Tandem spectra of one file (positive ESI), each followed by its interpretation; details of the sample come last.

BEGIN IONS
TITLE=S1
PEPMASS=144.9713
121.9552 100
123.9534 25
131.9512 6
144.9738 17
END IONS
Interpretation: Likely inorganic or metal-containing ion. (p = 0.80). Retention 9.4 min.

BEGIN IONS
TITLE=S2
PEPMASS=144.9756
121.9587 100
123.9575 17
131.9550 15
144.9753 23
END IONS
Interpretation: Likely inorganic or metal-containing ion. (p = 0.80). Retention 9.9 min.

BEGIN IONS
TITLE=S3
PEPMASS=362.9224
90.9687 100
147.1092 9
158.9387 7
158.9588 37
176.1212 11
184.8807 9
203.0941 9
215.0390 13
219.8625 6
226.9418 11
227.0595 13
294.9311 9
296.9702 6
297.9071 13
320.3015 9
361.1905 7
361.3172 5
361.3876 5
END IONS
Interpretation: Likely inorganic or metal-containing ion. This scan alone may not settle the call. (p = 0.77). Retention 10.0 min.

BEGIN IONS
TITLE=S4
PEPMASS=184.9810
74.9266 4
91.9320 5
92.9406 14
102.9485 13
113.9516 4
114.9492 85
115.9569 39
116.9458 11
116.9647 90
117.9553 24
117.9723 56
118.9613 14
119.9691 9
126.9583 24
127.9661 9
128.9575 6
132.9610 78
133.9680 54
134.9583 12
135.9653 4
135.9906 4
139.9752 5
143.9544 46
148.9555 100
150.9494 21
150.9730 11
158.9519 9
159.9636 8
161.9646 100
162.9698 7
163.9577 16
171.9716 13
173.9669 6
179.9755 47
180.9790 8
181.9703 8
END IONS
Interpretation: Likely inorganic or metal-containing ion. (p = 0.80). Retention 10.0 min.

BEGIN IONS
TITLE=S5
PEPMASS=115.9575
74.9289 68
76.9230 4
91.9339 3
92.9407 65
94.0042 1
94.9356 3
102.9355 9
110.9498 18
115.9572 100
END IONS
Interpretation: Likely inorganic or metal-containing ion. (p = 0.80). Retention 10.1 min.

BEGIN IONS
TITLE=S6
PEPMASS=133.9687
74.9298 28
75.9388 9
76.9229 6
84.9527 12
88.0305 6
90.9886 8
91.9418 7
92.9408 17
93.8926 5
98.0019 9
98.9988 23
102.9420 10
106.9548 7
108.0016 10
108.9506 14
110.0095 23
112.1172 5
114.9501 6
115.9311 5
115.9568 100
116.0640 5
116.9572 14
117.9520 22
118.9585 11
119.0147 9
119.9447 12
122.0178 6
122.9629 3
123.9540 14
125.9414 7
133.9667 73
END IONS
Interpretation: Likely inorganic or metal-containing ion. This scan alone may not settle the call. (p = 0.77). Retention 10.1 min.

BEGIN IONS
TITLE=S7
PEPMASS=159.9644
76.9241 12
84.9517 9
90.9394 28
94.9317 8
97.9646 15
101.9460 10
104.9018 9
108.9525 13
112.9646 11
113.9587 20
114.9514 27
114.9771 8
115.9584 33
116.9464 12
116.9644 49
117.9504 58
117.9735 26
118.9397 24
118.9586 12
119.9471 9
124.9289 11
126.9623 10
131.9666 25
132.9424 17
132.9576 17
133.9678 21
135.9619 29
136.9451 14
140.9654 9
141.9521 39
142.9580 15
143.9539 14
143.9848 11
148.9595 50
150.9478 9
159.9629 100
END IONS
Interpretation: Likely inorganic or metal-containing ion. This scan alone may not settle the call. (p = 0.71). Retention 10.1 min.

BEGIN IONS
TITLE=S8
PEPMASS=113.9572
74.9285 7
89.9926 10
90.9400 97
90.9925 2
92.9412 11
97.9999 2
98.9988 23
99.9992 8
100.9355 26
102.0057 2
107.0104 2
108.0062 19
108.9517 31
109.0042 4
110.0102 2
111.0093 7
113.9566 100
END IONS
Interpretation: Likely inorganic or metal-containing ion. (p = 0.80). Retention 10.1 min.

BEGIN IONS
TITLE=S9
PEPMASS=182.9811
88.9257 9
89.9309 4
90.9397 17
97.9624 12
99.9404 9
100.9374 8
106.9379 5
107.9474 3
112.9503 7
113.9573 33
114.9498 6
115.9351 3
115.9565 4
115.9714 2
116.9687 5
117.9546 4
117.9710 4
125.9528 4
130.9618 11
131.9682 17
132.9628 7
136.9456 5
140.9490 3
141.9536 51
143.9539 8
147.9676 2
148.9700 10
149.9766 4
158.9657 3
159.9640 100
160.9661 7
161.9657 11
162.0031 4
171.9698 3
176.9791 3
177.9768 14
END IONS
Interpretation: Likely inorganic or metal-containing ion. (p = 0.80). Retention 10.1 min.

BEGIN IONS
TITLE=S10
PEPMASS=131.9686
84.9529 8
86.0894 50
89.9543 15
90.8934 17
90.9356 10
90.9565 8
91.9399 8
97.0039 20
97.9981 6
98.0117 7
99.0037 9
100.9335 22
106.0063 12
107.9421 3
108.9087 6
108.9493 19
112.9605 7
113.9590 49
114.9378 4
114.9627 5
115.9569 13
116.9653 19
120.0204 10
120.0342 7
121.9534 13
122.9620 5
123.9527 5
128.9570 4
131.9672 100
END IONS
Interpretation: Likely inorganic or metal-containing ion. This scan alone may not settle the call. (p = 0.78). Retention 10.1 min.

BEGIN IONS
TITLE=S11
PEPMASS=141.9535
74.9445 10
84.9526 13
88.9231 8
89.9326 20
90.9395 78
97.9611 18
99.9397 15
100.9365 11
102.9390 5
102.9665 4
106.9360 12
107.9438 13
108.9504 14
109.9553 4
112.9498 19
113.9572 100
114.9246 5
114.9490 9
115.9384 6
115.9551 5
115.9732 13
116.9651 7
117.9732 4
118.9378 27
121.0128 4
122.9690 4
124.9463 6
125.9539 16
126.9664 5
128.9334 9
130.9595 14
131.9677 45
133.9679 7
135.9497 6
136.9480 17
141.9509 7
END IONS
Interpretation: Likely inorganic or metal-containing ion. (p = 0.80). Retention 10.1 min.

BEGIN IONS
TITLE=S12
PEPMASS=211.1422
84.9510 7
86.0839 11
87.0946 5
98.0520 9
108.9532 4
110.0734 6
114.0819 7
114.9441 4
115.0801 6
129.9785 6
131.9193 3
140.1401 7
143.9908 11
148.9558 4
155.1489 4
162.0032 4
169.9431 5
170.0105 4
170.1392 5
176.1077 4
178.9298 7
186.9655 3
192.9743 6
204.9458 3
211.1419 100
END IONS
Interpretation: Ion formula probably C11H19N2O2+. This scan alone may not settle the call. Retention 10.2 min.

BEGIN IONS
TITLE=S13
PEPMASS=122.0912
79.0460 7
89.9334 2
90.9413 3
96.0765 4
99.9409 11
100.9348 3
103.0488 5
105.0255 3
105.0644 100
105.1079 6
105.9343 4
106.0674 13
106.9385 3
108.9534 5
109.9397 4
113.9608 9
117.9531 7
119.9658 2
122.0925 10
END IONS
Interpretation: Neutral losses: NH3 to 105.0644. Small ions: 105.0644 C3H9N2O2+. Retention 10.3 min.

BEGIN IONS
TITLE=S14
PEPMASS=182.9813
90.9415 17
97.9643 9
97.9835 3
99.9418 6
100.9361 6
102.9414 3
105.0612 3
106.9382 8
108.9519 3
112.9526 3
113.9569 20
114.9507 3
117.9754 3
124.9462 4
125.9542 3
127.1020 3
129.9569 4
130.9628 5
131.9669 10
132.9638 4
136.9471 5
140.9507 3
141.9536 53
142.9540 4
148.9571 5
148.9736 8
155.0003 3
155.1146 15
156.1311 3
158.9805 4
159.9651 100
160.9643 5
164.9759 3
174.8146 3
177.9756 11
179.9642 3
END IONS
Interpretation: Likely inorganic or metal-containing ion. (p = 0.80). Retention 10.6 min.

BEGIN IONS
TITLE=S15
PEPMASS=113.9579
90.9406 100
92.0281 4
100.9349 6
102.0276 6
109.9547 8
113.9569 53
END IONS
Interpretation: Likely inorganic or metal-containing ion. This scan alone may not settle the call. (p = 0.71). Retention 10.6 min.

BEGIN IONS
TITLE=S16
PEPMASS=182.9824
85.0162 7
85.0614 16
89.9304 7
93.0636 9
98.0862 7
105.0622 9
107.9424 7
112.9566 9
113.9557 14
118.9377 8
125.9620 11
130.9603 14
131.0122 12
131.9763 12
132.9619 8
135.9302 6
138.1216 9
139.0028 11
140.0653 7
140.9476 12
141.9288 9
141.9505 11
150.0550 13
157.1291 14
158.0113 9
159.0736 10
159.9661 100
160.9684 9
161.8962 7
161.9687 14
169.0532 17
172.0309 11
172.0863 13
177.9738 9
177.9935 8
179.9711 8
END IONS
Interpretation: Likely inorganic or metal-containing ion. This scan alone may not settle the call. (p = 0.71). Retention 11.3 min.

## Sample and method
Source given for the study: Homo sapiens
Acquired on: maXis
Sample: medium: tryptic soy broth; strain: Staphylococcus epidermidis NIH05001; material: culture supernatant; extract: SPE, 100% methanol elution; method: C18 reverse phase, positive ESI, maXis Impact HD; setting: aerobic
Title: HMP cultures full set
